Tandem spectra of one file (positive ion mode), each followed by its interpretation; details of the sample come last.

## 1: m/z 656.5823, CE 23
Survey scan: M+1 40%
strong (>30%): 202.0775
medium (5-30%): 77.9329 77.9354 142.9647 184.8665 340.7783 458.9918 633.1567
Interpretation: Ion formula probably C39H78NO6+. Much of the strong signal is not assigned to this ion. Retention time: 12.6 min.

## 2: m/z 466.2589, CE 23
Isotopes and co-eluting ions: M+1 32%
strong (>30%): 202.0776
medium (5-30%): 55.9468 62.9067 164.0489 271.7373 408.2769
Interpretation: Ranked ion formulas (unconfirmed): C28H36NO5+, score 0.46. Retention time: 11.0 min.

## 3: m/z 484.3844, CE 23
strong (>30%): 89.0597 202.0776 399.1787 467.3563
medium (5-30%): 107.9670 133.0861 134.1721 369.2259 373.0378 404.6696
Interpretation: Ion formula probably C24H54NO8+. The call may need more than this one scan. The spectrum may be mixed. Retention time: 11.0 min.

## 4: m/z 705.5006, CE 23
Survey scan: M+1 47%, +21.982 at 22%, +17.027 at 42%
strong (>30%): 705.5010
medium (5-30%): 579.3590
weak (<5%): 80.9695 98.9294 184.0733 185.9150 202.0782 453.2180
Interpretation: Ion formula probably C45H70O4P+. (p = 0.55). Retention time: 9.6 min.
Possible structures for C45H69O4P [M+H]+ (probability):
tris(2-nonylphenyl) phosphate, CCCCCCCCCc1ccccc1OP(=O)(Oc1ccccc1CCCCCCCCC)Oc1ccccc1CCCCCCCCC: 42%
none of these: 58%
Annotated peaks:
m/z 453.2180 C27H34O4P+
m/z 579.3590 C36H52O4P+ loss of C9H18
m/z 705.5010 precursor

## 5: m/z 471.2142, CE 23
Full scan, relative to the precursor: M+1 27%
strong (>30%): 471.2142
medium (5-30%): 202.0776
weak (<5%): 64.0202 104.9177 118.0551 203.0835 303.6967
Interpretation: Ranked ion formulas (unconfirmed): C23H36O8P+, score 0.49. Retention time: 11.2 min.

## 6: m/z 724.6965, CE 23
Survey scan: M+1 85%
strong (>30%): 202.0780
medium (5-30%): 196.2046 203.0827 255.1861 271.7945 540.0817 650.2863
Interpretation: Ion formula probably C49H90NO2+. Retention time: 12.4 min.

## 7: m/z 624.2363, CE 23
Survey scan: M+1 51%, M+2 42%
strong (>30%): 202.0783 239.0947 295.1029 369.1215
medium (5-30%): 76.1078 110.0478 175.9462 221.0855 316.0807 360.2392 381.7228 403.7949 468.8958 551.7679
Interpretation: Ranked ion formulas (unconfirmed): C30H37F3N3O6S+, score 0.19. Retention time: 10.6 min.

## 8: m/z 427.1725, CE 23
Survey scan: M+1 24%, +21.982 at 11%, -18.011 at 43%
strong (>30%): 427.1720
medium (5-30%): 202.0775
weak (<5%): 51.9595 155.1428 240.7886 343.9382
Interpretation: Ranked ion formulas (unconfirmed): C17H32O10P+, score 0.31. Retention time: 9.7 min.

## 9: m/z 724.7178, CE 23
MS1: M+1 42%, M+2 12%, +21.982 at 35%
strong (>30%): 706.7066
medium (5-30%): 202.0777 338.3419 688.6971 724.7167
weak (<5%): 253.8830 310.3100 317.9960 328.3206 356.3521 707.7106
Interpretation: Mass differences fit H2O to 706.7066, 2 H2O to 688.6971. Retention time: 9.9 min.

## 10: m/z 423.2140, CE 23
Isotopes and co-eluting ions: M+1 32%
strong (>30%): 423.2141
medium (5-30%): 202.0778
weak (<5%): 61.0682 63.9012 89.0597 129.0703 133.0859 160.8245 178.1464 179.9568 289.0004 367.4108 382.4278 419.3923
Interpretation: No confident match or formula. Retention time: 11.7 min.

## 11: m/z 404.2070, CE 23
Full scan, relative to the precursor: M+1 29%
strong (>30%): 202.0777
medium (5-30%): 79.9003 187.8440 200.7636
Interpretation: Ion formula probably C22H30NO6+. (p = 0.60). Retention time: 9.2 min.
Possible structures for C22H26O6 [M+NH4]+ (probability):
Tofogliflozin, CCc1ccc(Cc2ccc3c(c2)C2(OC3)OC(CO)C(O)C(O)C2O)cc1: 43%
none of these: 57%

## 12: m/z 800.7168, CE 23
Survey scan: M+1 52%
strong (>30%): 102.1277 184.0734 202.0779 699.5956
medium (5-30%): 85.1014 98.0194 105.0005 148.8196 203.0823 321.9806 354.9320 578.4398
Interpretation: No confident match or formula. Retention time: 9.7 min.

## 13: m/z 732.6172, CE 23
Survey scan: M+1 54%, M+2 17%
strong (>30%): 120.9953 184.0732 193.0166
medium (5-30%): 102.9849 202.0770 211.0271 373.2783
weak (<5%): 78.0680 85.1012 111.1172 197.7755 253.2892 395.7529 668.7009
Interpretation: Ranked ion formulas (unconfirmed): C42H86NO6S+, score 0.15. Retention time: 9.7 min.

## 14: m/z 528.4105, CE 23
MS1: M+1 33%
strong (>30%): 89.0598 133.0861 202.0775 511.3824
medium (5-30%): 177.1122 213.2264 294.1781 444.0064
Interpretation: Ion C26H58NO9+, likely [M+NH4]+ of C26H54O9; structure open. Likely class: Organooxygen compounds. (p = 0.95). Retention time: 10.2 min.
Possible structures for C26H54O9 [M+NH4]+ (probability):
CCCCCCCCCCOCCOCCOCCOCCOCCOCCOCCOCCO: 49%
CC(C)CCCCCCCOCCOCCOCCOCCOCCOCCOCCOCCO: 4%
none of these: 47%
Annotated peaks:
m/z 89.0598 C4H9O2+
m/z 133.0861 C6H13O3+
m/z 177.1122 C8H17O4+
m/z 511.3824 C26H55O9+ loss of NH3

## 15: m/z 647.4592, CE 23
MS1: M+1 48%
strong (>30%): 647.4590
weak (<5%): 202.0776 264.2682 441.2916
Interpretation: [M+H]+ of C42H63O3P, probably Irgafos 168, CC(C)(C)c1ccc(OP(Oc2ccc(C(C)(C)C)cc2C(C)(C)C)Oc2ccc(C(C)(C)C)cc2C(C)(C)C)c(C(C)(C)C)c1. (p = 0.74). Retention time: 9.6 min.

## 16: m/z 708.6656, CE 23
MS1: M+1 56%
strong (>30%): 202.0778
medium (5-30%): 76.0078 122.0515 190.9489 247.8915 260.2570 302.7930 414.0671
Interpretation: Ion formula probably C48H86NO2+. Retention time: 12.0 min.

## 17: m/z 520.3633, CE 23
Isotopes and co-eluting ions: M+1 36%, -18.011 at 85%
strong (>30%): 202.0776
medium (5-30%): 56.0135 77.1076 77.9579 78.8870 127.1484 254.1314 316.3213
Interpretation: Ranked ion formulas (unconfirmed): C30H50NO6+, score 0.59. Assuming C30H50NO6+: fragment formulas: 316.3213 C19H42NO2+, 127.1484 C9H19+, 56.0135 C2H2NO+. Retention time: 9.3 min.

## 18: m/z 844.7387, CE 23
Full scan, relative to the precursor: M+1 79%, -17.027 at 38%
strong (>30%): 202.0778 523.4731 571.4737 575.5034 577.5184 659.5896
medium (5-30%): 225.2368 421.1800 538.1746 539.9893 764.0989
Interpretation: Ion C53H98NO6+, likely [M+NH4]+ of C53H94O6; structure open. Likely class: Glycerolipids. (p = 0.95). Retention time: 11.5 min.
Annotated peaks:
m/z 523.4731 C33H63O4+
m/z 575.5034 C37H67O4+
m/z 577.5184 C37H69O4+

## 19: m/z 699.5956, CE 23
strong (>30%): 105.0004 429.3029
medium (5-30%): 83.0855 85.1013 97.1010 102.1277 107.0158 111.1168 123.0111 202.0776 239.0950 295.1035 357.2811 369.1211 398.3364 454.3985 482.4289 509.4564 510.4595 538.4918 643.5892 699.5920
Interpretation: Unknown. The spectrum may be mixed. Retention time: 9.7 min.

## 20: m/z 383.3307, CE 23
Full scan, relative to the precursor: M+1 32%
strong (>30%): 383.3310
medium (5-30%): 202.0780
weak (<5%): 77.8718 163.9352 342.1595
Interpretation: Ion formula probably C27H43O+. Retention time: 10.2 min.

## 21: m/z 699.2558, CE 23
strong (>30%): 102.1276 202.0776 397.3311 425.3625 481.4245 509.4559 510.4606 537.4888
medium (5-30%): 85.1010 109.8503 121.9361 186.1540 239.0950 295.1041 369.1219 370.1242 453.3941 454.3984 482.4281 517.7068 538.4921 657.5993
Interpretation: Unassigned. The spectrum may be mixed. Retention time: 10.0 min.

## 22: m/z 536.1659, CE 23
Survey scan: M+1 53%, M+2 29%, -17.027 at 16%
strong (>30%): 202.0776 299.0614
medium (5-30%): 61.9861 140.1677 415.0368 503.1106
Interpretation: Reads as siloxane background ion. (p = 0.95). Retention time: 9.7 min.

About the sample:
Organism or sample type: Homo sapiens
MS platform: Thermo Orbitrap Exploris 240
Strain: HFF-hTERT fibroblasts
Time: 24 hours post infection
Treatment: HCMV infection (TB40/E-GFP)
Material: cultured fibroblast cells
Run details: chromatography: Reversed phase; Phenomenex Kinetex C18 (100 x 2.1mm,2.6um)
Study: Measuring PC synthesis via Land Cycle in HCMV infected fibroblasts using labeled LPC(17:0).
